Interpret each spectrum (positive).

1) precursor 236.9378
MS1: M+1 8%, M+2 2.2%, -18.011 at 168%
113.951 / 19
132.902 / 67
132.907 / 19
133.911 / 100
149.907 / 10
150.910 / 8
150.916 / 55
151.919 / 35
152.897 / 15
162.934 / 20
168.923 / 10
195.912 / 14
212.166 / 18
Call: Likely inorganic or metal-containing ion. It comes off at 0.1 min. Collision energy 15.

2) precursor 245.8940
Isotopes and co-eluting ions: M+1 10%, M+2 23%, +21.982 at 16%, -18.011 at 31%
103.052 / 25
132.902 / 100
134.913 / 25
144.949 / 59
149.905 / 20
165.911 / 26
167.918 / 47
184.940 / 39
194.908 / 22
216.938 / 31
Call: Likely inorganic or metal-containing ion. This scan alone may not settle the call. It comes off at 0.2 min. Collision energy 15.

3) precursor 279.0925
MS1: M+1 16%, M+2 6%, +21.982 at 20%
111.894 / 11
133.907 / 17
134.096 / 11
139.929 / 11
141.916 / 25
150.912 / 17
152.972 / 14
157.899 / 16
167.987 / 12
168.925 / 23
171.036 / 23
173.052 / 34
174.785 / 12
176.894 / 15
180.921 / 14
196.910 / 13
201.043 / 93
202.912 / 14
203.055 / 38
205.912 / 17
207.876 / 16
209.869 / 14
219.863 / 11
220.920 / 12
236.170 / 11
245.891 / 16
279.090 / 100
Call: Best ion formula, uncertain: C18H16OP+. Some main peaks are unassigned, so the spectrum may be mixed. It comes off at 0.3 min. Collision energy 15.

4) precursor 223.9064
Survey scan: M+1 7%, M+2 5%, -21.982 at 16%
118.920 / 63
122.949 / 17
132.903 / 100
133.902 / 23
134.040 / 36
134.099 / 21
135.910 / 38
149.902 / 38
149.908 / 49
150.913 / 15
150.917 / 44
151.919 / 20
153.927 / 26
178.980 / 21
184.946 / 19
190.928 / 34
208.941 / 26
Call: Likely inorganic or metal-containing ion. This scan alone may not settle the call. It comes off at 0.3 min. Collision energy 15.

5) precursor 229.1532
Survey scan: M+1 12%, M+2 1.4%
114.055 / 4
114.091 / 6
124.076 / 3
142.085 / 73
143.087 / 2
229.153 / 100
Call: [M]+ of C11H21N2O3; best candidate, uncertain: Tmap, CC(C(=O)N1CCCC1C(=O)[O-])[N+](C)(C)C. It comes off at 0.9 min. Collision energy 15.
Fragment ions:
- 114.055: C5H8NO2+
- 114.091: C6H12NO+
- 142.085: C7H12NO2+
- 229.153: C11H21N2O3+ precursor
Ranked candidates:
- Tmap, CC(C(=O)N1CCCC1C(=O)[O-])[N+](C)(C)C as [M]+ (68%)
- C[N+](C)(C)CCC(=O)N1CCCC1C(=O)O as [M]+ (in silico) (3%)
- other (29%)

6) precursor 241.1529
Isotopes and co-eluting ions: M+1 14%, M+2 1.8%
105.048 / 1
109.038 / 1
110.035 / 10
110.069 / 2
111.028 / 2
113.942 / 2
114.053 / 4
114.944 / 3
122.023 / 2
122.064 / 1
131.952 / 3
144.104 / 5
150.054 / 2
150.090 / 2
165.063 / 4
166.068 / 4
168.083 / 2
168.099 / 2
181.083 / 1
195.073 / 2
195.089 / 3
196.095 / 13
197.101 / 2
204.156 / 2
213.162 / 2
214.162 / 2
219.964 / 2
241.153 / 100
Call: Best ion formula, uncertain: C12H21N2O3+. This scan alone may not settle the call. It comes off at 1.0 min. Collision energy 15.

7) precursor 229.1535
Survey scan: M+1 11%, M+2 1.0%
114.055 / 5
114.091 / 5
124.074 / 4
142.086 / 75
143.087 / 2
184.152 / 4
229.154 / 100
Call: [M]+ of C11H21N2O3; best candidate, uncertain: Tmap, CC(C(=O)N1CCCC1C(=O)[O-])[N+](C)(C)C. This scan alone may not settle the call. It comes off at 1.5 min. Collision energy 15.
Fragment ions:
- 114.055: C5H8NO2+
- 114.091: C6H12NO+
- 142.086: C7H12NO2+
- 229.154: C11H21N2O3+ precursor
Ranked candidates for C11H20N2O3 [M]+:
- Tmap, CC(C(=O)N1CCCC1C(=O)[O-])[N+](C)(C)C (63%)
- other (37%)

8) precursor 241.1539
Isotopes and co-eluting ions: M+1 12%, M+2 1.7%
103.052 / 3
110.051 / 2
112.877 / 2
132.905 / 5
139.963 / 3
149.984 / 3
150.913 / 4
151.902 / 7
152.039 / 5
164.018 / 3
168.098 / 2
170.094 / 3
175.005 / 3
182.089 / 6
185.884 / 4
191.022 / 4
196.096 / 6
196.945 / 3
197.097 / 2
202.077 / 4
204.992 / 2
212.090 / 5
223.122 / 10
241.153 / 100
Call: Best ion formula, uncertain: C12H21N2O3+. This scan alone may not settle the call. It comes off at 1.5 min. Collision energy 15.

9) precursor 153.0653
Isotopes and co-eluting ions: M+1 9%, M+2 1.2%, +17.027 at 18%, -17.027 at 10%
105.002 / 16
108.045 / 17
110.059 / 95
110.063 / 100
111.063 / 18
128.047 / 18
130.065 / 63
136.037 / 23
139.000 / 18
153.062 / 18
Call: Best ion formula, uncertain: C7H9N2O2+. Some main peaks are unassigned, so the spectrum may be mixed. It comes off at 1.6 min. Collision energy 15.

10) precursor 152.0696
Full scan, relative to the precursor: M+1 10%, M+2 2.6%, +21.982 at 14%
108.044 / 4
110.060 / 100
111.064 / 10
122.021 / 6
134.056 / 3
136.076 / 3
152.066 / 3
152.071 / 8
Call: C8H10NO2+; most likely C8H9NO2 as [M+H]+. No structure assigned. It comes off at 1.6 min. Collision energy 15.
Fragment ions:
- 110.060: C6H8NO+
- 152.071: C8H10NO2+ precursor
Ranked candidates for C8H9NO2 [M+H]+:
- Acetaminophen, CC(=O)Nc1ccc(O)cc1 (16%)
- other (84%)

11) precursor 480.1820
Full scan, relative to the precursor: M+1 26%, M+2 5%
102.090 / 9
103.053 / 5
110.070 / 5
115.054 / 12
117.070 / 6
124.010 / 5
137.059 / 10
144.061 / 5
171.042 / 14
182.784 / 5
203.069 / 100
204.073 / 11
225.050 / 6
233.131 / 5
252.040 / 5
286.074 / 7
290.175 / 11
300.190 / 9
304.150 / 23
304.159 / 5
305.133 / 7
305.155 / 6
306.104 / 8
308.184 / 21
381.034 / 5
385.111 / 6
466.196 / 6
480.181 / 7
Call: Precursor loses C6H8O6 to 304.150. Small ions: 117.070 C9H9+. Formula candidates: C18H30N3O12+, score 0.13. It comes off at 2.6 min. Collision energy 15.

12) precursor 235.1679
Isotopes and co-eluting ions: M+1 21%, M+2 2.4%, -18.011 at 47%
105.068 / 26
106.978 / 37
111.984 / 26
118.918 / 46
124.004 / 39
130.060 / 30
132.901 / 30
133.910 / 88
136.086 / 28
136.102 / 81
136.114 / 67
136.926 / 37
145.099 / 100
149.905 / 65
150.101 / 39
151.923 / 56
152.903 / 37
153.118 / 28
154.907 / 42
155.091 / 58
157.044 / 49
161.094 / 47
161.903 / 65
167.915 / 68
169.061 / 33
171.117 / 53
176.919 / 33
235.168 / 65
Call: Best ion formula, uncertain: C15H23O2+. This scan alone may not settle the call. Some main peaks are unassigned, so the spectrum may be mixed. It comes off at 3.1 min. Collision energy 15.

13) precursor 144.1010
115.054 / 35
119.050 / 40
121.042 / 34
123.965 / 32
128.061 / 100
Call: Best ion formula, uncertain: C7H14NO2+. Some main peaks are unassigned, so the spectrum may be mixed. The spectrum may be mixed. It comes off at 3.3 min. Collision energy 15.

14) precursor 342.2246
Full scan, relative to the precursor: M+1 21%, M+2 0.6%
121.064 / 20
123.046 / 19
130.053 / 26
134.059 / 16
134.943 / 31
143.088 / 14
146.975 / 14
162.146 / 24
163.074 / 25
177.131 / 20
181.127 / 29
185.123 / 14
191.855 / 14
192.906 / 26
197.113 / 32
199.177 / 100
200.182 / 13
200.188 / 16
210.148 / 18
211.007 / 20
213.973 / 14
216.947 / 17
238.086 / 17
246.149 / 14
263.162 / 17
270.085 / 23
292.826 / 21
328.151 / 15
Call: Best ion formula, uncertain: C18H32NO5+. This scan alone may not settle the call. Some main peaks are unassigned, so the spectrum may be mixed. It comes off at 4.0 min. Collision energy 15.

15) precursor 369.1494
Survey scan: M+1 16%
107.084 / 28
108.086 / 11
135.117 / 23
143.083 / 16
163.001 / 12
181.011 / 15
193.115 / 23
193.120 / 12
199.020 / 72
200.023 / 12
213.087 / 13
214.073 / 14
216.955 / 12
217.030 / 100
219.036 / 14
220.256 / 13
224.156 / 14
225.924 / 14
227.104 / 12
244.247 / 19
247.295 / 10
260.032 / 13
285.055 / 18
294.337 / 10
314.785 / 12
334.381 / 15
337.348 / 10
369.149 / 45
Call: Best ion formula, uncertain: C16H26NaO8+. This scan alone may not settle the call. It comes off at 4.0 min. Collision energy 15.

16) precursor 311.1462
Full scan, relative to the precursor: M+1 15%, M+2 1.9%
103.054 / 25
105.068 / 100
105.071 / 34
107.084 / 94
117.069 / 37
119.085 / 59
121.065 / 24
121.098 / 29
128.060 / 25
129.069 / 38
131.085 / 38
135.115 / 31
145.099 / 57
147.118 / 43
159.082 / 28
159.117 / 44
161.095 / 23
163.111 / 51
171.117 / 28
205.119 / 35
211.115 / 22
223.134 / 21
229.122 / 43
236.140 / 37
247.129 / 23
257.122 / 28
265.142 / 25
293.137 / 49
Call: C16H23O6+; most likely C16H22O6 as [M+H]+. No structure assigned. This scan alone may not settle the call. It comes off at 4.4 min. Collision energy 15.
Fragment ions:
- 103.054: C8H7+
- 105.071: C8H9+
- 107.084: C8H11+
- 117.069: C9H9+
- 119.085: C9H11+
- 121.065: C8H9O+
- 129.069: C10H9+
- 131.085: C10H11+
- 147.118: C11H15+
- 159.082: C11H11O+
- 159.117: C12H15+
- 161.095: C11H13O+
- 163.111: C11H15O+
- 171.117: C13H15+
- 223.134: C13H19O3+
- 229.122: C15H17O2+
- 265.142: C15H21O4+
- 293.137: C16H21O5+

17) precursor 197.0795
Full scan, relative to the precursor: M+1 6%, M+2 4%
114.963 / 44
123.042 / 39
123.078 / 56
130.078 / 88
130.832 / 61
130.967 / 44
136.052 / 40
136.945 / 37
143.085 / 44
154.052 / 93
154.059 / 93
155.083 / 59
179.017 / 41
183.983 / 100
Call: Ion formula C10H13O4+; adduct and structure open. This scan alone may not settle the call. Some main peaks are unassigned, so the spectrum may be mixed. It comes off at 4.5 min. Collision energy 15.

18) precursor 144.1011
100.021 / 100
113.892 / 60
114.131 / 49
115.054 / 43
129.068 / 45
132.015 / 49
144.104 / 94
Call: Ion formula C7H14NO2+; adduct and structure open. This scan alone may not settle the call. Some main peaks are unassigned, so the spectrum may be mixed. The spectrum may be mixed. It comes off at 4.5 min. Collision energy 15.

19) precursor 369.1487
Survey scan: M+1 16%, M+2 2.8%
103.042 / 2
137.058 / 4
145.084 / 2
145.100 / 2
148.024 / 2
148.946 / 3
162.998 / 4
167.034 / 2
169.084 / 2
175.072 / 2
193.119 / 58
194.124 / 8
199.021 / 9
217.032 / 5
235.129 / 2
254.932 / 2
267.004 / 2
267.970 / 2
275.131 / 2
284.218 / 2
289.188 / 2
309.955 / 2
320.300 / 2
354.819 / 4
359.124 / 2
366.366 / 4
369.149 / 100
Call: Best ion formula, uncertain: C16H26NaO8+. This scan alone may not settle the call. It comes off at 4.6 min. Collision energy 15.
Fragment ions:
- 137.058: C6H10NaO2+
- 193.119: C10H18NaO2+
- 199.021: C6H8NaO6+
- 217.032: C6H10NaO7+
- 369.149: C16H26NaO8+ precursor

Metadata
Acquired on: Waters SYNAPT G2-S
